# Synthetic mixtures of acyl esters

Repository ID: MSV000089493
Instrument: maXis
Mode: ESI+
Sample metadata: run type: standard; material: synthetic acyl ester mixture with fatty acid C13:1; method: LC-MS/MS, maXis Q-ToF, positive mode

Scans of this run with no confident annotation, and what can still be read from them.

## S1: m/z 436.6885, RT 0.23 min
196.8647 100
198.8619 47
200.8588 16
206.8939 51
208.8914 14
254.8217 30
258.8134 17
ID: Likely inorganic or metal-containing ion. Confidence 0.65.

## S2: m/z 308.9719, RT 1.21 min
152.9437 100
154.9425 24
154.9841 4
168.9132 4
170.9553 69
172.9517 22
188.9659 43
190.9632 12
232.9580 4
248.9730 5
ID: Likely inorganic or metal-containing ion. Confidence 0.80.

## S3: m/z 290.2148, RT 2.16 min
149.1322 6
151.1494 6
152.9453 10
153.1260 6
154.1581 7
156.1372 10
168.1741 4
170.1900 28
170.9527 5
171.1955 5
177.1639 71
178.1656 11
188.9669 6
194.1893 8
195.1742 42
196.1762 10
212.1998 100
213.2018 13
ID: Small ions: 170.1900 C11H24N+, 154.1581 C10H20N+. Tentative formulas, best first: C15H32NO2S+ 0.49. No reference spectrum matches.

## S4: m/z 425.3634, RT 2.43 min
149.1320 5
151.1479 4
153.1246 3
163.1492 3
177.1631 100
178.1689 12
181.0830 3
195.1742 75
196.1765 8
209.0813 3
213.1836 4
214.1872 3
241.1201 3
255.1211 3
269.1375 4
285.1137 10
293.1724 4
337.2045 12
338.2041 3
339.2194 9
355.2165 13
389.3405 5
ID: Tentative formulas, best first: C26H49O4+ 0.54. Top candidate: [M+H]+ of C26H48O4. Under C26H49O4+: fragment formulas: 389.3405 C26H45O2+, 213.1836 C13H25O2+, 195.1742 C13H23O+, 177.1631 C13H21+, 149.1320 C11H17+. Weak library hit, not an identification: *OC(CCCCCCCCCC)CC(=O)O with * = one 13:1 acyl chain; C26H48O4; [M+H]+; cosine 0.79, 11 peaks.

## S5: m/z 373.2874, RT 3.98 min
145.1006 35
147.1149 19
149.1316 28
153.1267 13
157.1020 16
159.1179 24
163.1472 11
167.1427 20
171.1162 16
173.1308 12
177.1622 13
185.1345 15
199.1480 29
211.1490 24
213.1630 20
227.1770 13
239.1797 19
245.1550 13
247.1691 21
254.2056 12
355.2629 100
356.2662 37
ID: Small ions: 171.1162 C13H15+, 167.1427 C11H19O+, 153.1267 C10H17O+, 149.1316 C11H17+, 145.1006 C11H13+. Formula: undetermined. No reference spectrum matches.

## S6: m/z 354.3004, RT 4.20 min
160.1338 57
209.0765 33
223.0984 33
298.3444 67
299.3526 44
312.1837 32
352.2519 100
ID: Tentative composition C21H40NO3+.

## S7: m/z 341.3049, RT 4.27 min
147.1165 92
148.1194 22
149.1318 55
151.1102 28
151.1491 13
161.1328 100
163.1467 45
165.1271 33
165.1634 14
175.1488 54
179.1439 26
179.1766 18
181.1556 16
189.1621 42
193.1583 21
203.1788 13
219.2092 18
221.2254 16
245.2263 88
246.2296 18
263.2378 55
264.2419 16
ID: Tentative composition C21H41O3+. Another ion of the same compound would help confirm this.

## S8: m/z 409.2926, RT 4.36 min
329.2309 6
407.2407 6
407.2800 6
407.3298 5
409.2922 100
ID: The ion is C22H42NaO5+. Another ion of the same compound would help confirm this.

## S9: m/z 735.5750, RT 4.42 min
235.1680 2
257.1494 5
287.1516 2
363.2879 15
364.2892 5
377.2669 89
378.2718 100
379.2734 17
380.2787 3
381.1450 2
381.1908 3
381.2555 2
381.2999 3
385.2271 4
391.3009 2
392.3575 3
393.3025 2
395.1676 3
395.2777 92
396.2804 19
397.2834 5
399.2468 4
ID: Tentative composition C42H80NaO8+. Confidence 0.66.
Peak formulas, by exact mass: 363.2879: C23H39O3+; 377.2669: C23H37O4+; 395.2777: C23H39O5+

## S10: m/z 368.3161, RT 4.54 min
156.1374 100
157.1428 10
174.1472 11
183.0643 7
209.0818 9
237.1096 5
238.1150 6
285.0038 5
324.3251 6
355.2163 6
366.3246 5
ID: Tentative composition C22H42NO3+. Confidence 0.86.
Peak formulas, by exact mass: 156.1374: C9H18NO+; 324.3251: C21H42NO+ (loss of CO2)

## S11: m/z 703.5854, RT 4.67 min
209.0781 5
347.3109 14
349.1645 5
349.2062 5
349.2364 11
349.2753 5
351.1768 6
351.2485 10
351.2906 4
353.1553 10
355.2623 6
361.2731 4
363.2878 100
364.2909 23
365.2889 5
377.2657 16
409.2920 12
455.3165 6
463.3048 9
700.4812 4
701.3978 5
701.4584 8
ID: Tentative composition C44H79O6+. Confidence 0.74.
Peak formulas, by exact mass: 349.2364: C21H33O4+; 355.2623: C24H35O2+; 361.2731: C23H37O3+; 363.2878: C23H39O3+; 365.2889: C19H41O6+; 463.3048: C27H43O6+

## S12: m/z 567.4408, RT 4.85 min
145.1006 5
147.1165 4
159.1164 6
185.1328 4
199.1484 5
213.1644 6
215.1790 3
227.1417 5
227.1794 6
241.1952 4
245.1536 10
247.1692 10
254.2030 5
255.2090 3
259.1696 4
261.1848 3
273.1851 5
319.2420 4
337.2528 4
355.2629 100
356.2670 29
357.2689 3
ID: Small ions: 159.1164 C12H15+, 145.1006 C11H13+. Formula: undetermined. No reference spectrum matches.

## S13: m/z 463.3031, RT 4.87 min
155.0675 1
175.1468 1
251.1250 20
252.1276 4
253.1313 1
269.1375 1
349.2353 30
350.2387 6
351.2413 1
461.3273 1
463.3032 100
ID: Ion C25H44NaO6+, likely [M+Na]+ of C25H44O6; structure open. Confidence 0.88.
Peak formulas, by exact mass: 251.1250: C12H20NaO4+; 349.2353: C19H34NaO4+; 463.3032: C25H44NaO6+ precursor

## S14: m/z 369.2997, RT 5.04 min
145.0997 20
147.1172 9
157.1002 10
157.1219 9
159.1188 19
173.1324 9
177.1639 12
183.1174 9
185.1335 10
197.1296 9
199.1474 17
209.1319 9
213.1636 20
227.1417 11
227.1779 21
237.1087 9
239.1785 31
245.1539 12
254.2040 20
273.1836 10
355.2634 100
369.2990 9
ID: Tentative composition C22H41O4+. Some main peaks are unassigned, so the spectrum may be mixed.

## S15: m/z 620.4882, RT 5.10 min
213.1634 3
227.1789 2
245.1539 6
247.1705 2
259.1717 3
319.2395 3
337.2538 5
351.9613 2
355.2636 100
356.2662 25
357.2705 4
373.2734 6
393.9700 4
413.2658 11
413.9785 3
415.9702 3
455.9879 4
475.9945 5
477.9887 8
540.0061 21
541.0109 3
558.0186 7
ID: Tentative composition C37H66NO6+. Some main peaks are unassigned, so the spectrum may be mixed.

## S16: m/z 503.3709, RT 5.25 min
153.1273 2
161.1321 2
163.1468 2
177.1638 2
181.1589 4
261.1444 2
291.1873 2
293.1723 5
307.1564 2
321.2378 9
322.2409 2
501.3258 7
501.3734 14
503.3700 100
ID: The ion is C29H52NaO5+. Another ion of the same compound would help confirm this.

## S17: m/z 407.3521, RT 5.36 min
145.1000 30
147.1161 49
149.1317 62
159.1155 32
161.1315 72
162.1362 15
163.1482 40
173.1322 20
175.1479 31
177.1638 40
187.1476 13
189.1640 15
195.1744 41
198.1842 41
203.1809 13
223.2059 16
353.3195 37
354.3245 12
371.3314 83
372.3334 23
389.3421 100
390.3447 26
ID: Ion C26H47O3+, likely [M+H]+ of C26H46O3; structure open. Confidence 0.80.
Peak formulas, by exact mass: 145.1000: C11H13+; 147.1161: C11H15+; 149.1317: C11H17+; 159.1155: C12H15+; 161.1315: C12H17+; 163.1482: C12H19+; 173.1322: C13H17+; 175.1479: C13H19+; 177.1638: C13H21+; 187.1476: C14H19+; 189.1640: C14H21+; 195.1744: C13H23O+; 223.2059: C15H27O+; 353.3195: C26H41+ (loss of 3 H2O)

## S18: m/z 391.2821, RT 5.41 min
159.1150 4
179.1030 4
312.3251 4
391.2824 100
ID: Tentative composition C22H40NaO4+. Confidence 0.68.
Peak formulas, by exact mass: 179.1030: C9H16NaO2+; 391.2824: C22H40NaO4+ precursor

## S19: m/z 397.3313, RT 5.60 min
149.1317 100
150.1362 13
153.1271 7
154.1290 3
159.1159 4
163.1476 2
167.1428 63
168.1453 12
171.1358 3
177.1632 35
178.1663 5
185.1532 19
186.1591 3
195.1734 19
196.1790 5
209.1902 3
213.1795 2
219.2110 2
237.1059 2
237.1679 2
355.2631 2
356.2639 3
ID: Ion C24H45O4+, likely [M+H]+ of C24H44O4; structure open. Confidence 0.96.
Possible structures for C24H44O4 [M+H]+ (probability): 30% 3-hydroxy undecanoic acid-C13:1, C=CCCCCCCCCCCC(=O)OC(CCCCCCCC)CC(=O)O; 20% 3-undec-10-enoyloxytridecanoic acid, C=CCCCCCCCCC(=O)OC(CCCCCCCCCC)CC(=O)O; 50% none of these
Peak formulas, by exact mass: 149.1317: C11H17+; 153.1271: C10H17O+; 159.1159: C12H15+; 167.1428: C11H19O+; 177.1632: C13H21+; 185.1532: C11H21O2+; 195.1734: C13H23O+

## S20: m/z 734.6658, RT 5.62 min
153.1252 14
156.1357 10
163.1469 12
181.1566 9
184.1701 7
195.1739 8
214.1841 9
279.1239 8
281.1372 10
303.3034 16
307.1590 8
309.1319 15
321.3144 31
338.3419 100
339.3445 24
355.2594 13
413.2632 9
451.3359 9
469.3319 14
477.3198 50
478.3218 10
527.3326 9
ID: Tentative composition C46H88NO5+. Confidence 0.69.
Peak formulas, by exact mass: 163.1469: C12H19+; 184.1701: C11H22NO+; 195.1739: C13H23O+; 281.1372: C15H21O5+; 303.3034: C22H39+; 321.3144: C22H41O+; 338.3419: C22H44NO+

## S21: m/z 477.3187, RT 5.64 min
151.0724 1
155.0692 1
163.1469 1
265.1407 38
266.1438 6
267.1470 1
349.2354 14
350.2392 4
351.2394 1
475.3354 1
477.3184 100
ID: Tentative composition C26H46NaO6+. Confidence 0.73.
Peak formulas, by exact mass: 265.1407: C13H22NaO4+; 349.2354: C21H33O4+; 477.3184: C26H46NaO6+ precursor

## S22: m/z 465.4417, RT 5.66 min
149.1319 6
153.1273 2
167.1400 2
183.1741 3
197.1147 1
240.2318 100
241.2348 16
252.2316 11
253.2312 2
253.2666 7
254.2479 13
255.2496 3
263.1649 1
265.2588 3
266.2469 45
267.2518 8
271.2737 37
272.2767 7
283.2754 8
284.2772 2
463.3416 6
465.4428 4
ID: Tentative composition C29H57N2O2+. Confidence 0.55.
Peak formulas, by exact mass: 149.1319: C11H17+; 240.2318: C15H30NO+; 252.2316: C16H30NO+; 254.2479: C16H32NO+; 266.2469: C17H32NO+; 271.2737: C16H35N2O+; 465.4428: C29H57N2O2+ precursor
